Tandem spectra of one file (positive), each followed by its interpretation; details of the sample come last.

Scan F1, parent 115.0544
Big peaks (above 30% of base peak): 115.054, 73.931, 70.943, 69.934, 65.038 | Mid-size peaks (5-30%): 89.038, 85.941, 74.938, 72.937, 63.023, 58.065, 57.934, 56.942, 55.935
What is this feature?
Ion formula probably C9H7+. This spectrum alone may not be enough to confirm it. Much of the strong signal is not assigned to this ion.

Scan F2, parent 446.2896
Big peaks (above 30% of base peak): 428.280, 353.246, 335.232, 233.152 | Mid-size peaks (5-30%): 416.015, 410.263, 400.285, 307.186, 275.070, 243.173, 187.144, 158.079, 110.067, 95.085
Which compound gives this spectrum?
Ion formula C26H40NO5+; adduct and structure open.

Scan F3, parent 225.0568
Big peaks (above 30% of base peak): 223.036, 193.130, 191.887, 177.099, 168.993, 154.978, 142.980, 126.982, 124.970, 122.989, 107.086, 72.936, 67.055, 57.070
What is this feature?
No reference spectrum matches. No formula scored well. By mass alone: 57.070 C4H9+.

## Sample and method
Species: Homo sapiens
MS platform: 6545 Q-TOF LC/MS
Data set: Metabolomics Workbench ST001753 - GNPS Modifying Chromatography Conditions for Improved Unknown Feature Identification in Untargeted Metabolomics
Keywords: GNPS
Accession: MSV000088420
